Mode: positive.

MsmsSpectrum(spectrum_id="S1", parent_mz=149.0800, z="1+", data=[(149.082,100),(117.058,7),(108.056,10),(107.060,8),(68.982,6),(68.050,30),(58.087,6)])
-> Low-mass fragments fit 68.050 C4H6N+. Observed at 6.4 min.

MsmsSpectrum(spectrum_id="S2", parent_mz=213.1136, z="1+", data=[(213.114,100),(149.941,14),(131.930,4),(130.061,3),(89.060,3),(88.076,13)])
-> Likely inorganic or metal-containing ion. A better scan would help confirm this. Observed at 6.1 min.

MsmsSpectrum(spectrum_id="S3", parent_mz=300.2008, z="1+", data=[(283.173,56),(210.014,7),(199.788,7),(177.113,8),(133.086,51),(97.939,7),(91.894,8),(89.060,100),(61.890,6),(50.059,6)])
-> The ion is C12H30NO7+. A better scan would help confirm this. Observed at 6.5 min.
Fragment ions: 133.086: C6H13O3+ | 89.060: C4H9O2+
Candidates for C12H26O7 [M+NH4]+, with the chance of each: Hexaethylene glycol, OCCOCCOCCOCCOCCOCCO: 0.26 | not listed: 0.74

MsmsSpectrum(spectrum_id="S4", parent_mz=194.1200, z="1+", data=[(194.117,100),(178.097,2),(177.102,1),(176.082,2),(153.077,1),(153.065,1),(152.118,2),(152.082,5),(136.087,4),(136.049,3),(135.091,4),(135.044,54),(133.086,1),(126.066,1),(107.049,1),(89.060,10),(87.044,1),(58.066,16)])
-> Likely formula C11H15NO2 ([M+H]+, ion C11H16NO2+). Observed at 6.0 min.
Fragment ions: 194.117: C11H16NO2+ (precursor) | 135.044: C8H7O2+ loss of C3H9N | 58.066: C3H8N+

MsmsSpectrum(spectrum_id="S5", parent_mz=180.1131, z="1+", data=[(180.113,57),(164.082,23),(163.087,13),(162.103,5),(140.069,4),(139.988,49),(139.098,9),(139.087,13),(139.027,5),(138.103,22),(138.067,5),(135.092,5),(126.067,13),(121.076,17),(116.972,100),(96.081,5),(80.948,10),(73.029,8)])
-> Likely formula C9H13N3O ([M+H]+, ion C9H14N3O+). Observed at 6.0 min.

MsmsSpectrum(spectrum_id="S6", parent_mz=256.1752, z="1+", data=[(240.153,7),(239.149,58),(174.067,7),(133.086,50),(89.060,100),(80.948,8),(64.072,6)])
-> [M+NH4]+ of C10H22O6, probably pentaethylene glycol, OCCOCCOCCOCCOCCO. Likely class: Organooxygen compounds. Observed at 6.1 min.
Fragment ions: 239.149: C10H23O6+ loss of NH3 | 133.086: C6H13O3+ (piece *CCOCCOCCO) | 89.060: C4H9O2+ (piece *CCOCCO)
Candidates for C10H22O6 [M+NH4]+, with the chance of each: pentaethylene glycol, OCCOCCOCCOCCOCCO: 0.89 | not listed: 0.11

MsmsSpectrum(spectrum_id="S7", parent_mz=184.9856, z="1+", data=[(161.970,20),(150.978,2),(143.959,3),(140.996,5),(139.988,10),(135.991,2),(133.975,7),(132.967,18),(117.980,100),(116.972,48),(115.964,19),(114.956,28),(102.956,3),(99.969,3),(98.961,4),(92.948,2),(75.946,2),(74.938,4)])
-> Likely inorganic or metal-containing ion. Observed at 6.2 min.

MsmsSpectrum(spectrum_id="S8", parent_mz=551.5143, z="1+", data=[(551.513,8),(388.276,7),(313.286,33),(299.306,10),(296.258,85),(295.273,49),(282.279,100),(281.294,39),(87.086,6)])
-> Ion formula probably C34H67N2O3+. Observed at 6.3 min.
Fragment ions: 551.513: C34H67N2O3+ (precursor) | 313.286: C18H37N2O2+ | 299.306: C18H39N2O+ | 296.258: C18H34NO2+ | 295.273: C18H35N2O+ | 282.279: C18H36NO+ | 281.294: C18H37N2+

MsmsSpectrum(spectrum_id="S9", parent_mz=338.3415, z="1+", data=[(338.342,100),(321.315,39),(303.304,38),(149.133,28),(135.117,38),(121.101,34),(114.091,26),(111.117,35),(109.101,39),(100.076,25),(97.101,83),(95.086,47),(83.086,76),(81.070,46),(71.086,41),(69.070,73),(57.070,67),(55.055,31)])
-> Likely formula C22H43NO ([M+H]+, ion C22H44NO+). Likely class: Fatty Acyls. Observed at 6.1 min.
Fragment ions: 338.342: C22H44NO+ (precursor) | 321.315: C22H41O+ loss of NH3 | 303.304: C22H39+ loss of H2O + NH3 | 149.133: C11H17+ | 135.117: C10H15+ | 121.101: C9H13+ | 114.091: C6H12NO+ | 111.117: C8H15+ | 109.101: C8H13+ | 100.076: C5H10NO+ | 97.101: C7H13+ | 95.086: C7H11+ | 83.086: C6H11+ | 81.070: C6H9+ | 71.086: C5H11+ | 69.070: C5H9+ | 57.070: C4H9+ | 55.055: C4H7+

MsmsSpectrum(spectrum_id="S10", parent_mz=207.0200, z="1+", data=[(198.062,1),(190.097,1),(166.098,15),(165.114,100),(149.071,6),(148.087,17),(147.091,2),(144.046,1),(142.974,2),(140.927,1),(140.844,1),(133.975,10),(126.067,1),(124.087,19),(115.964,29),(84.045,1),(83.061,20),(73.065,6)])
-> Unknown. Observed at 6.2 min.

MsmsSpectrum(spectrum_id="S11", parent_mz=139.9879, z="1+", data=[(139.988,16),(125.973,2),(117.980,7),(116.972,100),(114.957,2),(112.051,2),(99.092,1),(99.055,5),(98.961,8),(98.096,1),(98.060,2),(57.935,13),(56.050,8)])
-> Probably not a sample metabolite as such: nickel adduct ion, NiC4H6N2+. Observed at 6.4 min.

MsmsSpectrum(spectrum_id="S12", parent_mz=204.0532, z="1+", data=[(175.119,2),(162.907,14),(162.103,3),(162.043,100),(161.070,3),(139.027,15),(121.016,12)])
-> Likely formula C8H11N3O ([M+K]+, ion C8H11KN3O+). Another ion of the same compound would help confirm this. Observed at 6.1 min.
Fragment ions: 162.043: C6H9KN3+ loss of C2H2O | 139.027: C4H8KN2O+ loss of C4H3N | 121.016: C4H6KN2+ loss of C4H5NO

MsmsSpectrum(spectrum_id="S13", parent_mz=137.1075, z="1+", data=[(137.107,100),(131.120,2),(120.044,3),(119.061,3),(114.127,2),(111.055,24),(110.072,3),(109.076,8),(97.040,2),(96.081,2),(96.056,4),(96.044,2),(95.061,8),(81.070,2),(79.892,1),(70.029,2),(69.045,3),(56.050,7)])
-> The ion is C8H13N2+. Observed at 6.1 min.

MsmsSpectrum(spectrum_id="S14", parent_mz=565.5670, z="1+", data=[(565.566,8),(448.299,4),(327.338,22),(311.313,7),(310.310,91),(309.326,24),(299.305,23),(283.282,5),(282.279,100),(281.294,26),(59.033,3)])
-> Likely N-[2-(hexadecanoylamino)ethyl]octadecanamide, CCCCCCCCCCCCCCCCCC(=O)NCCNC(=O)CCCCCCCCCCCCCCC or a close isomer (C36H72N2O2, [M+H]+). Likely class: Fatty Acyls. Observed at 6.4 min.
Fragment ions: 565.566: C36H73N2O2+ (precursor) | 327.338: C20H43N2O+ | 310.310: C20H40NO+ | 309.326: C20H41N2+ | 299.305: C18H39N2O+ | 282.279: C18H36NO+ | 281.294: C18H37N2+
Candidates for C36H72N2O2 [M+H]+, with the chance of each: N-[2-(hexadecanoylamino)ethyl]octadecanamide, CCCCCCCCCCCCCCCCCC(=O)NCCNC(=O)CCCCCCCCCCCCCCC: 0.73 | not listed: 0.27

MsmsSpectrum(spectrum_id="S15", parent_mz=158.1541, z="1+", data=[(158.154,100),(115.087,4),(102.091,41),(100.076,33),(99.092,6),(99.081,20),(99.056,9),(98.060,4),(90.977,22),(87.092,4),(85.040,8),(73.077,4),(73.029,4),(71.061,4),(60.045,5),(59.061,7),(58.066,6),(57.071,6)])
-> The ion is C9H20NO+. A better scan would help confirm this. Observed at 6.0 min.
Fragment ions: 158.154: C9H20NO+ (precursor) | 102.091: C5H12NO+ loss of C4H8 | 100.076: C5H10NO+ loss of C4H10 | 99.081: C6H11O+ loss of C3H9N | 60.045: C2H6NO+ loss of C7H14 | 58.066: C3H8N+ | 57.071: C4H9+
Candidates, with the chance of each: 4-(tert-butylamino)pentan-2-one, CC(=O)CC(C)NC(C)(C)C as [M+H]+: 0.05 | trimethyl-(4-methyl-2-oxopentyl)azanium, CC(C)CC(=O)C[N+](C)(C)C as [M]+: 0.05 | not listed: 0.90

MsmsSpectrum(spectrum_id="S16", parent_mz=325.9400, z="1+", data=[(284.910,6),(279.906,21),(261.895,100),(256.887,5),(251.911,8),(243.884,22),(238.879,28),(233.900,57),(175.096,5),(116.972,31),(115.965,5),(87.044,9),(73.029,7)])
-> Likely inorganic or metal-containing ion. Observed at 6.3 min.

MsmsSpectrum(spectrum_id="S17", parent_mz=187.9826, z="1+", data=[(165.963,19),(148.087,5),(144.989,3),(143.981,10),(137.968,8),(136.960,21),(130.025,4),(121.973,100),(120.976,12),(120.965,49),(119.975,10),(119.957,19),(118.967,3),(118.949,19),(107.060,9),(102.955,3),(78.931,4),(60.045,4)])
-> Likely inorganic or metal-containing ion. Observed at 6.3 min.

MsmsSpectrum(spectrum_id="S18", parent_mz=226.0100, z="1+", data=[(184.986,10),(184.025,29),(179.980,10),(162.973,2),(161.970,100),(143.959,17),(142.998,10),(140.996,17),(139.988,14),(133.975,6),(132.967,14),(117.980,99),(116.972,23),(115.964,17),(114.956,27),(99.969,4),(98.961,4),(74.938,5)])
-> Likely inorganic or metal-containing ion. Observed at 6.2 min.

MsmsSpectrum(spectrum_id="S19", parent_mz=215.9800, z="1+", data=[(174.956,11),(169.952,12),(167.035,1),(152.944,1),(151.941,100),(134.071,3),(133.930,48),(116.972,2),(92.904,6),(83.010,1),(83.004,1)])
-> Likely inorganic or metal-containing ion. Observed at 6.4 min.

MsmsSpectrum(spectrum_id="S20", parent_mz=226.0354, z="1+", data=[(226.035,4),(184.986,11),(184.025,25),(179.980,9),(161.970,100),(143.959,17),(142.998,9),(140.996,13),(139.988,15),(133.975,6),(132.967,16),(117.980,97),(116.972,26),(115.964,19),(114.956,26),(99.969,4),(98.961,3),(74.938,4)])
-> Likely inorganic or metal-containing ion. Observed at 6.2 min.

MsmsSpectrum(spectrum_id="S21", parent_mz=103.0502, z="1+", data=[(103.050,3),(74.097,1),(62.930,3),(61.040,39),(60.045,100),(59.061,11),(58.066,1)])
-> [M+H]+ of C3H6N2O2, probably Acetylurea, CC(=O)NC(N)=O. Observed at 6.3 min.
Fragment ions: 103.050: C3H7N2O2+ (precursor) | 60.045: C2H6NO+ loss of HNCO | 59.061: C2H7N2+ loss of CO2
Candidates for C3H6N2O2 [M+H]+, with the chance of each: Acetylurea, CC(=O)NC(N)=O: 0.80 | not listed: 0.20

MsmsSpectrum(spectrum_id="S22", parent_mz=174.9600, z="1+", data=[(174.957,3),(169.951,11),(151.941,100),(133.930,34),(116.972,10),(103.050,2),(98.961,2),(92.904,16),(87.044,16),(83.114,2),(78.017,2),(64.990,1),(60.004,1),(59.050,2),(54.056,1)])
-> Likely inorganic or metal-containing ion. Observed at 6.4 min.

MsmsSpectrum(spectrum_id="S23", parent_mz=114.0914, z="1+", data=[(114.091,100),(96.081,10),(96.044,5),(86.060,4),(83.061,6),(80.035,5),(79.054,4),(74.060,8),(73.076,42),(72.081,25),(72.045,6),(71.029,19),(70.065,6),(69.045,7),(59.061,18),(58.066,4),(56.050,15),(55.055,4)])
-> Likely formula C6H11NO ([M+H]+, ion C6H12NO+). Observed at 6.0 min.

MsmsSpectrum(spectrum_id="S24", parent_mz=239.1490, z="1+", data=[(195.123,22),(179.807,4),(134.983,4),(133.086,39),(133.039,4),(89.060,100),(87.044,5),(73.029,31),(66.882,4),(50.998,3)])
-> [M+H]+ of C10H22O6, probably pentaethylene glycol, OCCOCCOCCOCCOCCO. Likely class: Organooxygen compounds. Observed at 6.2 min.
Fragment ions: 195.123: C8H19O5+ loss of C2H4O | 133.086: C6H13O3+ (piece *CCOCCOCCO) | 89.060: C4H9O2+ (piece *CCOCCO) | 87.044: C4H7O2+ | 73.029: C3H5O2+
Candidates for C10H22O6 [M+H]+, with the chance of each: pentaethylene glycol, OCCOCCOCCOCCOCCO: 0.87 | not listed: 0.13

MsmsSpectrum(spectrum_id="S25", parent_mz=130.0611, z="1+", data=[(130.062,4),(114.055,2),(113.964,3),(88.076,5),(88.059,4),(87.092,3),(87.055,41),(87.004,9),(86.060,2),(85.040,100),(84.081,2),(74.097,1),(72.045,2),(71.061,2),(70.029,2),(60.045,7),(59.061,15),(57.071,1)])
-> Likely formula C4H7N3O2 ([M+H]+, ion C4H8N3O2+). Observed at 6.1 min.
Fragment ions: 130.062: C4H8N3O2+ (precursor) | 87.055: C3H7N2O+ loss of HNCO | 85.040: C3H5N2O+ loss of CH3NO | 60.045: C2H6NO+ loss of C2H2N2O | 59.061: C2H7N2+ loss of C2HNO2

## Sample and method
Source given for the study: environmental samples
Acquired on: Q Exactive
Preparation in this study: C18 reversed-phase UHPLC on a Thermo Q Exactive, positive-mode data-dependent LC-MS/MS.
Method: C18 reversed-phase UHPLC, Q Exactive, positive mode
Data set: EMP 500 Metabolomics
Repository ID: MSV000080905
